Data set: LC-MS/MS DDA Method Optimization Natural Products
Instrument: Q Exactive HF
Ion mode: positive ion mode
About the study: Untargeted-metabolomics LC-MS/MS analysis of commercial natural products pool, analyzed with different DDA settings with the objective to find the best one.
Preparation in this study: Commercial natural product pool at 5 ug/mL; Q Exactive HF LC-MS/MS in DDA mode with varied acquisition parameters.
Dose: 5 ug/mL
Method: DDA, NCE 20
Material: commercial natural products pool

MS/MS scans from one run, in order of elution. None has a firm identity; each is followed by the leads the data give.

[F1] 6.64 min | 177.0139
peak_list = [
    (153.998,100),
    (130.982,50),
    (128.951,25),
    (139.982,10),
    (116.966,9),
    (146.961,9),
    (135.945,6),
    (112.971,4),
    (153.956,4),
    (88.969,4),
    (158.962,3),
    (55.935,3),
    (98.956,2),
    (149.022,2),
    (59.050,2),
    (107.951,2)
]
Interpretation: Likely inorganic or metal-containing ion. (p = 0.80)

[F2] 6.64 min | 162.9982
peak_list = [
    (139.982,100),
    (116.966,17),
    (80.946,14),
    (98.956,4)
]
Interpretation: Likely inorganic or metal-containing ion. (p = 0.80)

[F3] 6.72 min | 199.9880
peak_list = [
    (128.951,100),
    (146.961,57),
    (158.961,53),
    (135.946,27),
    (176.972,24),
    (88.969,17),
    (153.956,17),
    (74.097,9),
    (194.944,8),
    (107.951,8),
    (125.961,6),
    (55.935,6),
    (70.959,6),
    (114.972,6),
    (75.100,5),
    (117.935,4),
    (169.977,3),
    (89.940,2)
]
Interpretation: Likely inorganic or metal-containing ion. (p = 0.80)

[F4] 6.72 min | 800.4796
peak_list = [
    (174.113,100,"C8H16NO3+"),
    (109.065,73,"C7H9O+"),
    (800.479,55,"precursor"),
    (243.159,40,"C13H23O4+"),
    (558.328,24,"C28H48NO10+"),
    (540.315,8),
    (83.050,8,"C5H7O+"),
    (416.262,5),
    (156.102,5,"C8H14NO2+"),
    (222.926,5),
    (243.133,3),
    (132.102,3),
    (479.417,3),
    (317.898,2),
    (739.626,2),
    (57.078,2)
]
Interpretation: [M+H]+ of C41H69NO14; a weak lead is CCC1CC=CC=CC(O)C(C)CC(CC=O)C(OC2OC(C)C(OC3CC(C)(O)C(OC(=O)CC(C)C)C(C)O3)C(N(C)C)C2O)C(OC)C(O)CC(=O)O1 or something close to it. Likely class: Fatty Acyls. (p = 0.52).
Ranked candidates for C41H69NO14 [M+H]+: Leucomycin A13, CCCCCC(=O)OC1C(C)OC(OC2C(C)OC(OC3C(CC=O)CC(C)C(O)C=CC=CCC(C)OC(=O)CC(O)C3OC)C(O)C2N(C)C)CC1(C)O, p=24%; COC1C(O)CC(=O)OC(C)CC=CC=CC(O)C(C)CC(CC=O)C1OC1OC(C)C(OC2CC(C)(O)C(OC(=O)CCC(C)C)C(C)O2)C(N(C)C)C1O, p=16%; CCC1CC=CC=CC(O)C(C)CC(CC=O)C(OC2OC(C)C(OC3CC(C)(O)C(OC(=O)CC(C)C)C(C)O3)C(N(C)C)C2O)C(OC)C(O)CC(=O)O1, p=3%; COC1C(O)CC(=O)OC(C)CC=CC=CC(O)C(C)CC(CC=O)C1OC1OC(C)C(OC2CC(C)(OC)C(OC(=O)CC(C)C)C(C)O2)C(N(C)C)C1O, p=3%; none of these, p=54%

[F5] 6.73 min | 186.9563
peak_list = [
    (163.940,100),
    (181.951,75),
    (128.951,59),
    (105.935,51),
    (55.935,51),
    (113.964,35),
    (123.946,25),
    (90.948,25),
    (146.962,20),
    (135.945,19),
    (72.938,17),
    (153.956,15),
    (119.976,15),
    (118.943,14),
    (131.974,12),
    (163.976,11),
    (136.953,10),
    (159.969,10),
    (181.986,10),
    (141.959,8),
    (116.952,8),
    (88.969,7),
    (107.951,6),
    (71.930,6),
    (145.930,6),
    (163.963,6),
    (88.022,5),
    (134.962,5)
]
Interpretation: Likely inorganic or metal-containing ion. (p = 0.80)

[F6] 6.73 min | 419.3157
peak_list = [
    (71.086,100,"C5H11+"),
    (149.024,64,"C8H5O3+"),
    (85.102,62,"C6H13+"),
    (57.071,37,"C4H9+"),
    (127.149,8,"C9H19+"),
    (74.097,6),
    (107.066,5)
]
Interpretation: Ion C26H43O4+, likely [M+H]+ of C26H42O4; structure open. Likely class: Benzene and substituted derivatives. (p = 0.97).
Ranked candidates for C26H42O4 [M+H]+: Diisononyl phthalate, CC(C)CCCCCCOC(=O)c1ccccc1C(=O)OCCCCCCC(C)C, p=30%; Bis(3,5,5-trimethylhexyl) phthalate, CC(CCOC(=O)c1ccccc1C(=O)OCCC(C)CC(C)(C)C)CC(C)(C)C, p=5%; bis(2,4-dimethylheptyl) benzene-1,2-dicarboxylate, CCCC(C)CC(C)COC(=O)c1ccccc1C(=O)OCC(C)CC(C)CCC, p=3%; none of these, p=62%

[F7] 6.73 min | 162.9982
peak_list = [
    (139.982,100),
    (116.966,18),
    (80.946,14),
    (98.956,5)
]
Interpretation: Likely inorganic or metal-containing ion. (p = 0.80)

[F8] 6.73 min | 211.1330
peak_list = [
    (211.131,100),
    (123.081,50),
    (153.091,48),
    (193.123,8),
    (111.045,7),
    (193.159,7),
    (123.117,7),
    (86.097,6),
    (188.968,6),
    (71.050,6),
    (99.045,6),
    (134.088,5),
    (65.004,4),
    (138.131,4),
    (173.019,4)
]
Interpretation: Mass differences fit H2O to 193.123. Fragments with one fitting formula: 153.091 C9H13O2+, 123.117 C9H15+, 123.081 C8H11O+, 86.097 C5H12N+, 71.050 C4H7O+. No formula scored well. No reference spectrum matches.

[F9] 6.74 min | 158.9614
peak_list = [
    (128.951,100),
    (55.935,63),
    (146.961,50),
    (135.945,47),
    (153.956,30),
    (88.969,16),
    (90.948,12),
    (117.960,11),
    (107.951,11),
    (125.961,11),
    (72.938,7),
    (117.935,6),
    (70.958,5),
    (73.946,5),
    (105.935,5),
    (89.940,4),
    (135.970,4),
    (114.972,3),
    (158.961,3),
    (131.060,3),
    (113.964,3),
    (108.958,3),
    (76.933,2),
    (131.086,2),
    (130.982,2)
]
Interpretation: Likely inorganic or metal-containing ion. (p = 0.80)

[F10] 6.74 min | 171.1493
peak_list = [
    (171.149,100,"precursor"),
    (89.071,72,"C3H9N2O+ loss of C6H10"),
    (72.045,38,"C3H6NO+ loss of C6H13N"),
    (148.977,26),
    (130.967,11),
    (83.086,10,"C6H11+ loss of C3H8N2O"),
    (142.146,7),
    (100.112,4,"C6H14N+ loss of C3H5NO"),
    (126.956,4),
    (89.940,4),
    (107.951,3),
    (125.961,3),
    (130.008,3),
    (129.953,3),
    (148.018,2),
    (55.055,2),
    (128.951,2),
    (144.966,2)
]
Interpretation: Tentatively 3-Cyclohexyl-1,1-dimethylurea, CN(C)C(=O)NC1CCCCC1 (C9H18N2O, [M+H]+). (p = 0.58).
Ranked candidates for C9H18N2O [M+H]+: 3-Cyclohexyl-1,1-dimethylurea, CN(C)C(=O)NC1CCCCC1, p=58%; none of these, p=42%

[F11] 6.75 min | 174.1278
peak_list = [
    (174.128,100,"precursor"),
    (132.081,11,"C9H10N+ loss of C3H6"),
    (129.952,3),
    (118.065,3,"C8H8N+ loss of C4H8"),
    (159.104,3,"C11H13N+•"),
    (128.951,2),
    (147.964,2),
    (130.966,2),
    (145.089,1,"C10H11N+•"),
    (150.975,1),
    (113.992,1)
]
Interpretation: Likely 2,2,4-Trimethyl-1,2-dihydroquinoline, CC1=CC(C)(C)Nc2ccccc21 (C12H15N, [M+H]+). Likely class: Quinolines and derivatives. (p = 0.85).
Ranked candidates for C12H15N [M+H]+: 2,2,4-Trimethyl-1,2-dihydroquinoline, CC1=CC(C)(C)Nc2ccccc21, p=85%; none of these, p=15%

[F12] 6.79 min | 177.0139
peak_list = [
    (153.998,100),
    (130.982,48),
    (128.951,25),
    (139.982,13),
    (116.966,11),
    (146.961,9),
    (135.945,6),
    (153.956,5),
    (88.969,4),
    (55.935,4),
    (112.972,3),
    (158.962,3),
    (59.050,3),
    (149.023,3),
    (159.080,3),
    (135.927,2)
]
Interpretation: Likely inorganic or metal-containing ion. (p = 0.80)

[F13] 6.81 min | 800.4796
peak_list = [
    (174.113,100,"C8H16NO3+"),
    (109.065,71,"C7H9O+"),
    (800.479,56,"precursor"),
    (243.159,41,"C13H23O4+"),
    (558.327,26,"C28H48NO10+"),
    (83.050,8,"C5H7O+"),
    (540.318,5,"C28H46NO9+"),
    (416.264,5,"C21H38NO7+"),
    (156.102,4),
    (132.102,4),
    (225.149,2),
    (88.939,2),
    (199.133,2)
]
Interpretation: [M+H]+ of C41H69NO14; a weak lead is CCC1CC=CC=CC(O)C(C)CC(CC=O)C(OC2OC(C)C(OC3CC(C)(O)C(OC(=O)CC(C)C)C(C)O3)C(N(C)C)C2O)C(OC)C(O)CC(=O)O1 or something close to it. Likely class: Fatty Acyls. (p = 0.52).
Ranked candidates for C41H69NO14 [M+H]+: Leucomycin A13, CCCCCC(=O)OC1C(C)OC(OC2C(C)OC(OC3C(CC=O)CC(C)C(O)C=CC=CCC(C)OC(=O)CC(O)C3OC)C(O)C2N(C)C)CC1(C)O, p=24%; COC1C(O)CC(=O)OC(C)CC=CC=CC(O)C(C)CC(CC=O)C1OC1OC(C)C(OC2CC(C)(O)C(OC(=O)CCC(C)C)C(C)O2)C(N(C)C)C1O, p=16%; CCC1CC=CC=CC(O)C(C)CC(CC=O)C(OC2OC(C)C(OC3CC(C)(O)C(OC(=O)CC(C)C)C(C)O3)C(N(C)C)C2O)C(OC)C(O)CC(=O)O1, p=3%; COC1C(O)CC(=O)OC(C)CC=CC=CC(O)C(C)CC(CC=O)C1OC1OC(C)C(OC2CC(C)(OC)C(OC(=O)CC(C)C)C(C)O2)C(N(C)C)C1O, p=3%; none of these, p=54%

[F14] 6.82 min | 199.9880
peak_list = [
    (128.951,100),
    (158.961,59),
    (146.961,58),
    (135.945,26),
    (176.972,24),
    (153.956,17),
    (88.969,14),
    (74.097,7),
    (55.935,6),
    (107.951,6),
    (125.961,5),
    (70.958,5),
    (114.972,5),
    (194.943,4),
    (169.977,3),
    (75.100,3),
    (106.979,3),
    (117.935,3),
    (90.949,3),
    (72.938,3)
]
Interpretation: Likely inorganic or metal-containing ion. (p = 0.80)

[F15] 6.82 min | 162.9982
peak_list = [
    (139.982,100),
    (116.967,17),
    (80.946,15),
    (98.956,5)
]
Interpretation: Likely inorganic or metal-containing ion. (p = 0.80)

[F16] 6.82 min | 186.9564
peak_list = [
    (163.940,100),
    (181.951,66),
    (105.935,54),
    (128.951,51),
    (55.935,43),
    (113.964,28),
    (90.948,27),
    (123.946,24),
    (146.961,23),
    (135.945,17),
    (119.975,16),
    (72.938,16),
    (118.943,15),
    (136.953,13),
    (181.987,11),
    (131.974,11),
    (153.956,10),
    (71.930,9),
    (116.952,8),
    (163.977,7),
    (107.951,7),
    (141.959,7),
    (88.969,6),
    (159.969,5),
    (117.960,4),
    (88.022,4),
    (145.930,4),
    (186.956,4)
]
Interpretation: Likely inorganic or metal-containing ion. (p = 0.80)

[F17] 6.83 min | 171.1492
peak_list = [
    (171.149,100,"precursor"),
    (89.071,64,"C3H9N2O+ loss of C6H10"),
    (72.045,34,"C3H6NO+ loss of C6H13N"),
    (148.977,31),
    (130.966,13),
    (83.086,8,"C6H11+ loss of C3H8N2O"),
    (142.146,6),
    (89.940,5),
    (100.112,5,"C6H14N+ loss of C3H5NO"),
    (126.955,5),
    (125.961,4),
    (148.019,3),
    (130.008,3),
    (128.951,3),
    (107.951,3),
    (144.967,3),
    (129.953,2),
    (147.964,2),
    (103.940,2),
    (113.107,2),
    (53.940,2)
]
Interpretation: Tentatively 3-Cyclohexyl-1,1-dimethylurea, CN(C)C(=O)NC1CCCCC1 (C9H18N2O, [M+H]+). (p = 0.58).
Ranked candidates for C9H18N2O [M+H]+: 3-Cyclohexyl-1,1-dimethylurea, CN(C)C(=O)NC1CCCCC1, p=58%; none of these, p=42%

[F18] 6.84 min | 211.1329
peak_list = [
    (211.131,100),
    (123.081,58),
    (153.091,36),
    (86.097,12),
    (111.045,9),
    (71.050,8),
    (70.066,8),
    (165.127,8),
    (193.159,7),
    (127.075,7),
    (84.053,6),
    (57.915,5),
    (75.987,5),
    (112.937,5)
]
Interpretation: Mass differences fit CH2O2 to 165.127. Fragments with one fitting formula: 165.127 C11H17O+, 153.091 C9H13O2+, 123.081 C8H11O+, 86.097 C5H12N+. No formula scored well. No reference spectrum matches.

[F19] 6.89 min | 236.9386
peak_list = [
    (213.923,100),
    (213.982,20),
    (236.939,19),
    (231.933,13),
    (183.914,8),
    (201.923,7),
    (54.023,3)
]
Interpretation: Likely inorganic or metal-containing ion. (p = 0.80)
